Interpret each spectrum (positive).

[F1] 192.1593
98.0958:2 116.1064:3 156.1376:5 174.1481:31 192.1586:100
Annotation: Mass differences fit H2O to 174.1481, 2 H2O to 156.1376. Peaks explained: 174.1481 C9H20NO2+, 156.1376 C9H18NO+. [M+H]+ of C9H21NO3; best candidate, uncertain: Triisopropanolamine, CC(O)CN(CC(C)O)CC(C)O. Class: Organonitrogen compounds. Elutes at 0.7 min.
Possible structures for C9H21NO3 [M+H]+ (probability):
Triisopropanolamine, CC(O)CN(CC(C)O)CC(C)O (0.53)
not listed (0.47)

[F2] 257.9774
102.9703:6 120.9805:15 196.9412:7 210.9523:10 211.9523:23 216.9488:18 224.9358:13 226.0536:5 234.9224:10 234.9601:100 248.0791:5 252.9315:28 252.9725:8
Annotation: Reads as inorganic or metal-containing ion. Elutes at 0.8 min.

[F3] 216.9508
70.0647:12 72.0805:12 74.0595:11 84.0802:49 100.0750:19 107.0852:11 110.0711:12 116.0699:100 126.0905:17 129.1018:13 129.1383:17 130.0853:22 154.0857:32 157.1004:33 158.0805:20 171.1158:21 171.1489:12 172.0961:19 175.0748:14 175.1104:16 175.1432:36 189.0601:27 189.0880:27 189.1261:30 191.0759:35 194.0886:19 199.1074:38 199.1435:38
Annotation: Formula: undetermined. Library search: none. Elutes at 0.8 min.

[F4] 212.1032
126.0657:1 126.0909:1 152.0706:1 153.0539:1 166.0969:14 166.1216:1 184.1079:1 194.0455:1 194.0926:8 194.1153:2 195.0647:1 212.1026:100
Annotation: Mass differences fit H2O to 194.0926, CH2O2 to 166.0969. Peaks explained: 194.0926 C9H12N3O2+, 166.0969 C8H12N3O+, 126.0909 C7H12NO+. Ion C9H14N3O3+, likely [M+H]+ of C9H13N3O3; structure open. Elutes at 1.0 min.

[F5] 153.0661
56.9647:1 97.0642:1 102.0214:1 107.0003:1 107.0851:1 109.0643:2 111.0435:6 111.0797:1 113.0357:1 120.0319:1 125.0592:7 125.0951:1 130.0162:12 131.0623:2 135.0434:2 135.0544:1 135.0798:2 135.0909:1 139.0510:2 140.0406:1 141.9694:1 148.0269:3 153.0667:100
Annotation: Mass differences fit H2O to 135.0544. Small ions: 135.0544 C7H7N2O+, 125.0592 C7H9O2+, 111.0435 C6H7O2+, 109.0643 C7H9O+, 97.0642 C6H9O+. Formula: undetermined. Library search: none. Elutes at 1.0 min.

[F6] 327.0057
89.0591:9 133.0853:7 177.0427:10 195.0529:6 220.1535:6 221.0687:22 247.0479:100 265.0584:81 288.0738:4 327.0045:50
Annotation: Mass differences fit SO3 to 247.0479. Small ions: 89.0591 C4H9O2+. Formula: undetermined. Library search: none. Elutes at 1.1 min.

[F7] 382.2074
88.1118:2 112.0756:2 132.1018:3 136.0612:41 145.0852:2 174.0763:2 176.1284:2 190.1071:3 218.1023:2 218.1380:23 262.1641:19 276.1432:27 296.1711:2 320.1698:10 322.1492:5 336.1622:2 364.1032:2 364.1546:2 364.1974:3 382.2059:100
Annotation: Small ions: 174.0763 C8H8N5+, 136.0612 C5H6N5+, 132.1018 C6H14NO2+, 88.1118 C5H14N+. Commonly read as 136.0612 (protonated adenine), though other structures fit. Formula: undetermined. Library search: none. Elutes at 1.4 min.

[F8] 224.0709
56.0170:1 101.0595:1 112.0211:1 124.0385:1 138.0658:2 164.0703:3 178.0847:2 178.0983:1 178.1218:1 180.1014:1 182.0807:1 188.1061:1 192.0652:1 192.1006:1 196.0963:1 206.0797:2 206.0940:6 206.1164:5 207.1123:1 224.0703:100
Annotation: Small ions: 101.0595 C5H9O2+. Formula: undetermined. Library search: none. Elutes at 1.5 min.

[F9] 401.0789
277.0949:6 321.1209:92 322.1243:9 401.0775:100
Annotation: Mass differences fit SO3 to 321.1209. Formula: undetermined. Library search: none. Elutes at 2.0 min.

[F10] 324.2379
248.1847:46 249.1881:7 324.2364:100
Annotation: Ion C15H34NO6+, likely [M+H]+ of C15H33NO6; structure open. A better scan would help confirm this. Elutes at 2.3 min.
Possible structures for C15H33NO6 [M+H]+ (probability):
CC(O)COCCN(CCOCC(C)O)CCOCC(C)O (0.29)
OCCCOCCN(CCOCCCO)CCOCCCO (0.04)
not listed (0.67)

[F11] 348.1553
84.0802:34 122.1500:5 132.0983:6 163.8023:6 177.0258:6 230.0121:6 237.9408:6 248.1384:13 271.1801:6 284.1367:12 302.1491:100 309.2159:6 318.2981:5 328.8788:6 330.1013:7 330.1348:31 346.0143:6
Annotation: Mass differences fit CH2O2 to 302.1491. Small ions: 84.0802 C5H10N+. Commonly read as 84.0802 (lysine or pipecolate immonium), though other structures fit. Formula: undetermined. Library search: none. Elutes at 2.4 min.

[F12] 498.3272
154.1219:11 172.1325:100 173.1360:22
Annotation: Candidate ion formulas, none certain: C23H48NO10+ (score 0.51, explains 70%). Under C23H48NO10+: peaks explained: 172.1325 C9H18NO2+, 154.1219 C9H16NO+. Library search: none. Elutes at 2.5 min.

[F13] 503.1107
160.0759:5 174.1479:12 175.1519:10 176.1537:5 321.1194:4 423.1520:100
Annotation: Mass differences fit SO3 to 423.1520. Small ions: 174.1479 C9H20NO2+. Formula: undetermined. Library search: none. Elutes at 2.9 min.

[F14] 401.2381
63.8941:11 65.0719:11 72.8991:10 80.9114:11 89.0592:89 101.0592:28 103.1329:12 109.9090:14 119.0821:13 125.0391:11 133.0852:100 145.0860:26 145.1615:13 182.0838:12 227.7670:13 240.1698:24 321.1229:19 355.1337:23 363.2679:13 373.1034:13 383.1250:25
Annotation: Ion C17H37O10+, likely [M+H]+ of C17H36O10; structure open. A better scan would help confirm this. Elutes at 3.0 min.
Possible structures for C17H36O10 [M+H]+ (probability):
OCCOCCOCCOCCOCC(O)COCCOCCOCCO (in silico) (0.07)
OCCOCCOCCOCCOCC(CO)OCCOCCOCCO (in silico) (0.03)
not listed (0.90)

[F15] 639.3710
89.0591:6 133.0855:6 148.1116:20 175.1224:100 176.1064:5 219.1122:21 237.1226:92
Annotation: Small ions: 148.1116 C10H14N+, 133.0855 C6H13O3+, 89.0591 C4H9O2+. Formula: undetermined. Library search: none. Elutes at 3.2 min.

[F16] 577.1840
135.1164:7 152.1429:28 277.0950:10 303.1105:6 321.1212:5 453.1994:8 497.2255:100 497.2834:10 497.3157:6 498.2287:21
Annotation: Mass differences fit SO3 to 497.2255. Small ions: 152.1429 C10H18N+, 135.1164 C10H15+. Formula: undetermined. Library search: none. Elutes at 3.3 min.

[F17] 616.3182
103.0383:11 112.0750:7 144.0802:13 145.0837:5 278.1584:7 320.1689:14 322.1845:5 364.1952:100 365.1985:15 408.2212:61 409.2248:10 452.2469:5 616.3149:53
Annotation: Small ions: 144.0802 C10H10N+, 112.0750 C6H10NO+, 103.0383 C4H7O3+. Formula: undetermined. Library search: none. Elutes at 3.4 min.

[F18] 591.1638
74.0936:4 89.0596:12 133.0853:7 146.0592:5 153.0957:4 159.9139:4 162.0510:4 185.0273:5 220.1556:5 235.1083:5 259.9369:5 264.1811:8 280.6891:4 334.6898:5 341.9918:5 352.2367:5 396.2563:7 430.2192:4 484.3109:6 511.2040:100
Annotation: Mass differences fit SO3 to 511.2040. Small ions: 133.0853 C6H13O3+, 89.0596 C4H9O2+. Formula: undetermined. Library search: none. Elutes at 3.4 min.

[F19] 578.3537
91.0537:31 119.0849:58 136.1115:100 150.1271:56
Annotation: Candidate ion formulas, none certain: C28H52NO11+ (score 0.83, explains 96%). Under C28H52NO11+: fragments: 150.1271 C10H16N+, 119.0849 C9H11+. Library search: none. Elutes at 3.5 min.

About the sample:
Source given for the study: environmental samples
MS platform: LTQ Orbitrap Elite
Material: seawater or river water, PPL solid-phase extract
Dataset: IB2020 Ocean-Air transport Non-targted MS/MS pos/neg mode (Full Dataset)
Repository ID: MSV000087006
